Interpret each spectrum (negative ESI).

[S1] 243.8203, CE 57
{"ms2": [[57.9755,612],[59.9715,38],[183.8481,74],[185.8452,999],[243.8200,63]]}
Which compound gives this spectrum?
Reads as inorganic or metal-containing ion. Estimated probability 0.80. Elutes at 1.1 min.

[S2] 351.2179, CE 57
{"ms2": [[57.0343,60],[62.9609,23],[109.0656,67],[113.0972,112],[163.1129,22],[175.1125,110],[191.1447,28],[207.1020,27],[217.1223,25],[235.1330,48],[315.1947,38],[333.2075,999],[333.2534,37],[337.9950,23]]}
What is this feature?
Tentatively 13,14-dihydro-15-keto Prostaglandin D2, CCCCCC(=O)CCC1C(=O)CC(O)C1CC=CCCCC(=O)O (C20H32O5, [M-H]-). Class: Fatty Acyls. Estimated probability 0.58. Elutes at 1.2 min.
Structure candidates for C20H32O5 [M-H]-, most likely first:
- 13,14-dihydro-15-keto Prostaglandin D2, CCCCCC(=O)CCC1C(=O)CC(O)C1CC=CCCCC(=O)O 0.58
- not listed 0.42
Annotated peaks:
- 333.2075 C20H29O4-
- 235.1330 C14H19O3-
- 175.1125 C12H15O-
- 113.0972 C7H13O-
- 109.0656 C7H9O-
- 57.0343 C3H5O-

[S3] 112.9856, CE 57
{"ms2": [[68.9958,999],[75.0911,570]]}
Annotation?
Likely Trifluoroacetic acid, O=C(O)C(F)(F)F (C2HF3O2, [M-H]-). Class: Carboxylic acids and derivatives. This scan alone may not settle the call. Estimated probability 0.77. Elutes at 1.0 min.
Structure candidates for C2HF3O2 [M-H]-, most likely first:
- Trifluoroacetic acid, O=C(O)C(F)(F)F 0.77
- not listed 0.23
Annotated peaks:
- 68.9958 CF3-

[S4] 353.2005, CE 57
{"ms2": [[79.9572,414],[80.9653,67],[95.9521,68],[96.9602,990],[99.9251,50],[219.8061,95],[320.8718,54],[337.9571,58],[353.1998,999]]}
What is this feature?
Tentatively Myristyl sulfate, CCCCCCCCCCCCCCOS(=O)(=O)O or a related isomer (C14H30O4S, [M+CH3COO]-). This ion alone may not settle the call. Estimated probability 0.52. Elutes at 1.1 min.
Annotated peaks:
- 353.1998 C16H33O6S- (precursor)
- 96.9602 HO4S-
- 80.9653 HO3S-

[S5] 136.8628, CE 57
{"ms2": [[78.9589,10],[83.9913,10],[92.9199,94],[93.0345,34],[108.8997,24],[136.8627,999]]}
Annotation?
Reads as inorganic or metal-containing ion. This scan alone may not settle the call. Estimated probability 0.78. Elutes at 1.0 min.

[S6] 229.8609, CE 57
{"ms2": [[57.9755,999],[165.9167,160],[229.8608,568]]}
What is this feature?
Reads as inorganic or metal-containing ion. This scan alone may not settle the call. Estimated probability 0.78. Elutes at 1.1 min.

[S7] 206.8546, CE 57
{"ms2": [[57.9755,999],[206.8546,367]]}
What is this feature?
Reads as inorganic or metal-containing ion. This scan alone may not settle the call. Estimated probability 0.78. Elutes at 1.1 min.

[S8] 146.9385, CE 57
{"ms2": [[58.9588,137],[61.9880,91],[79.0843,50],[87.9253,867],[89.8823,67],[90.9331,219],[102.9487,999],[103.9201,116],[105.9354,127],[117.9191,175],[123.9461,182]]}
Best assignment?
Reads as inorganic or metal-containing ion. Estimated probability 0.80. Elutes at 1.0 min.

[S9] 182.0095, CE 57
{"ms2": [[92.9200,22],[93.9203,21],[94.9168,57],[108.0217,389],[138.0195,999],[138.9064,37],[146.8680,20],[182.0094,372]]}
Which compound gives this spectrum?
Tentatively 5-Nitrosalicylic acid, O=C(O)c1cc([N+](=O)[O-])ccc1O or a related isomer (C7H5NO5, [M-H]-). Class: Benzene and substituted derivatives. Estimated probability 0.57. Elutes at 1.2 min.
Structure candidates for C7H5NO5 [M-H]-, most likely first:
- 5-Nitrosalicylic acid, O=C(O)c1cc([N+](=O)[O-])ccc1O 0.26
- 2-hydroxy-4-nitrobenzoic acid, O=C(O)c1ccc([N+](=O)[O-])cc1O 0.04
- 4-hydroxy-3-nitrobenzoic acid, O=C(O)c1ccc(O)c([N+](=O)[O-])c1 0.03
- not listed 0.67
Annotated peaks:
- 182.0094 C7H4NO5- (precursor)
- 138.0195 C6H4NO3-
- 108.0217 C6H4O2-•

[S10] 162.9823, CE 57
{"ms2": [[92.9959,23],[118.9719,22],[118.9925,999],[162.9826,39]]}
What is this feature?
Likely PFPrA, O=C(O)C(F)(F)C(F)(F)F (C3HF5O2, [M-H]-). Estimated probability 0.84. The spectrum may be mixed. Elutes at 1.1 min.
Structure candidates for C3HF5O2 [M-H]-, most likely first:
- PFPrA, O=C(O)C(F)(F)C(F)(F)F 0.84
- not listed 0.16
Annotated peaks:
- 162.9826 C3F5O2- (precursor)
- 118.9925 C2F5-

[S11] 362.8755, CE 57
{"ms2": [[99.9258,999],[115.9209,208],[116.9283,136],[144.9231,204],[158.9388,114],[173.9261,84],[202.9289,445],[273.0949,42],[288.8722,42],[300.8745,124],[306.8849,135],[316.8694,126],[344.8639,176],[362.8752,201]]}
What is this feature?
Reads as inorganic or metal-containing ion. Estimated probability 0.80. Elutes at 1.1 min.

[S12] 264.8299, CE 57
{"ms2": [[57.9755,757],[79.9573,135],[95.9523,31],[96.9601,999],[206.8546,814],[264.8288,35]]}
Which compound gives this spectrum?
Reads as inorganic or metal-containing ion. Estimated probability 0.80. The spectrum may be mixed. Elutes at 1.1 min.

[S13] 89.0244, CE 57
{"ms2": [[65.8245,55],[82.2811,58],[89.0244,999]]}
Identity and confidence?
Ion formula C3H5O3-; adduct and structure open. This scan alone may not settle the call. Elutes at 1.1 min.

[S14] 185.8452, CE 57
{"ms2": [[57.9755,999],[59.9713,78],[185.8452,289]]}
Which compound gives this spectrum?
Reads as inorganic or metal-containing ion. This scan alone may not settle the call. Estimated probability 0.73. Elutes at 1.1 min.

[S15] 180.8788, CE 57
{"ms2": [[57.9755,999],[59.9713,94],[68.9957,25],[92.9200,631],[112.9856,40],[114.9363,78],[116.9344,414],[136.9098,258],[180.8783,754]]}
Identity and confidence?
Reads as inorganic or metal-containing ion. Estimated probability 0.80. Elutes at 1.1 min.

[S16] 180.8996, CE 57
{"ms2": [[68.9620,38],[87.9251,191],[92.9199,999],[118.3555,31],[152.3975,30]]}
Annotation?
Reads as inorganic or metal-containing ion. This scan alone may not settle the call. Estimated probability 0.78. Elutes at 1.0 min.

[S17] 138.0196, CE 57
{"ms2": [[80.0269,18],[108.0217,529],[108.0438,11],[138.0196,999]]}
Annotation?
C6H4NO3-; most likely C6H5NO3 as [M-H]-. No structure assigned. Elutes at 1.0 min.

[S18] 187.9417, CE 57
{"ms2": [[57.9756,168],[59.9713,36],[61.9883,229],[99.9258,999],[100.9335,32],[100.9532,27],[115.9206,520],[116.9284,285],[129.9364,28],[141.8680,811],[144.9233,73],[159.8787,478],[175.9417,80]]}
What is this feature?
Reads as inorganic or metal-containing ion. Estimated probability 0.80. Elutes at 1.1 min.

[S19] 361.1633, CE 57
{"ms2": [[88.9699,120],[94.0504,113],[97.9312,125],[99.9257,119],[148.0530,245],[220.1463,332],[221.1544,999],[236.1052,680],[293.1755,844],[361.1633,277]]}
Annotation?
Tentatively CC(C)(C)C1=CC(O)(CCC(=O)O)C=C(C(C)(C)C)C1=O (C17H26O4, [M-H+HCOONa]-). This ion alone may not settle the call. Estimated probability 0.63. Elutes at 1.1 min.
Annotated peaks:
- 361.1633 C18H26NaO6- (precursor)
- 293.1755 C17H25O4-
- 236.1052 C13H16O4-•
- 221.1544 C14H21O2-
- 220.1463 C14H20O2-•
- 148.0530 C9H8O2-•

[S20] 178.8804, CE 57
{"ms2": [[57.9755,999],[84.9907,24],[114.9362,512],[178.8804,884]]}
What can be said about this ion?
Reads as inorganic or metal-containing ion. Estimated probability 0.80. Elutes at 1.1 min.

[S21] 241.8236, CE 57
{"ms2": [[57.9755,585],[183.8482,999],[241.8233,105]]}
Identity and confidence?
Reads as inorganic or metal-containing ion. This scan alone may not settle the call. Estimated probability 0.78. Elutes at 1.1 min.

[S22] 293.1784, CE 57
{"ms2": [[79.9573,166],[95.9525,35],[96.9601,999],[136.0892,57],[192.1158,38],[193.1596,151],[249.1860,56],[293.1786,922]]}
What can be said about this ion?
Tentatively Myristyl sulfate, CCCCCCCCCCCCCCOS(=O)(=O)O or a related isomer (C14H30O4S, [M-H]-). Class: Organic sulfuric acids and derivatives. Estimated probability 0.56. Elutes at 1.1 min.
Structure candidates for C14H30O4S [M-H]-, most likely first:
- Myristyl sulfate, CCCCCCCCCCCCCCOS(=O)(=O)O 0.56
- sodium-tetradecyl-sulfate, CCCCC(CC)CCC(CC(C)C)OS(=O)(=O)O 0.23
- not listed 0.21
Annotated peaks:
- 293.1786 C14H29O4S- (precursor)
- 193.1596 C13H21O-
- 96.9601 HO4S-

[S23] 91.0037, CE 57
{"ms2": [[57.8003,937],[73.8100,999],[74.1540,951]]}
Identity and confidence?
Best ion formula, uncertain: C2H3O4-. This scan alone may not settle the call. Much of the strong signal is not assigned to this ion. Elutes at 1.1 min.

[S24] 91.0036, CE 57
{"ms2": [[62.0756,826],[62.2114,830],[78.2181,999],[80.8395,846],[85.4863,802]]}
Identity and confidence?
Best ion formula, uncertain: C2H3O4-. This scan alone may not settle the call. Elutes at 1.0 min.

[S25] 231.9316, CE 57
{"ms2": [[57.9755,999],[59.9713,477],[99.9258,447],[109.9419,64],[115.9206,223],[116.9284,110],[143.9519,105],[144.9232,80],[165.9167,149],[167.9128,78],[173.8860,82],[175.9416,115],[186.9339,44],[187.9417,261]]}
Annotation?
Reads as inorganic or metal-containing ion. Estimated probability 0.80. Elutes at 1.1 min.

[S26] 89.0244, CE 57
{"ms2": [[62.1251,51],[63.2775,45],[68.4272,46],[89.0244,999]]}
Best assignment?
Ion formula C3H5O3-; adduct and structure open. This scan alone may not settle the call. Elutes at 1.1 min.

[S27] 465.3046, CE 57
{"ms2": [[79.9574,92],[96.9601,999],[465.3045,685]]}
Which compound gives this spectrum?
Tentatively cholesterol sulfate, CC(C)CCCC(C)C1CCC2C3CC=C4CC(OS(=O)(=O)O)CCC4(C)C3CCC12C (C27H46O4S, [M-H]-). Class: Steroids and steroid derivatives. Estimated probability 0.52. Elutes at 1.1 min.
Structure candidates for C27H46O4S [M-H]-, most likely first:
- cholesterol sulfate, CC(C)CCCC(C)C1CCC2C3CC=C4CC(OS(=O)(=O)O)CCC4(C)C3CCC12C 0.52
- not listed 0.48
Annotated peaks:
- 465.3045 C27H45O4S- (precursor)
- 96.9601 HO4S-

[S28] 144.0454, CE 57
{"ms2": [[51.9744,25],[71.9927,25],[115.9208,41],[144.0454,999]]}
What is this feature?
Best ion formula, uncertain: C9H6NO-. Elutes at 1.1 min.

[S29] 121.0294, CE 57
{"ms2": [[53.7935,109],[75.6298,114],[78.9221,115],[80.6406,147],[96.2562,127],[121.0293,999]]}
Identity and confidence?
Ion formula C7H5O2-; adduct and structure open. Possibly formed in the source. Elutes at 1.0 min.

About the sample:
Species: Homo sapiens; Rickettsia parkeri
Mass spectrometer: Thermo Q Exactive HF hybrid Orbitrap
Preparation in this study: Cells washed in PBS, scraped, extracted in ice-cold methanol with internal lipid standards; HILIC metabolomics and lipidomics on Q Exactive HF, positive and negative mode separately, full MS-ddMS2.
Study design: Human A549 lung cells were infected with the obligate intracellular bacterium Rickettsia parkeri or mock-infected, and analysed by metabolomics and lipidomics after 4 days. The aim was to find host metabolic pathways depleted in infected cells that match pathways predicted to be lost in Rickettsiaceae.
Material: A549 cells
Time: 4 days
Treatment: Rickettsia parkeri infection
Strain: A549
Project: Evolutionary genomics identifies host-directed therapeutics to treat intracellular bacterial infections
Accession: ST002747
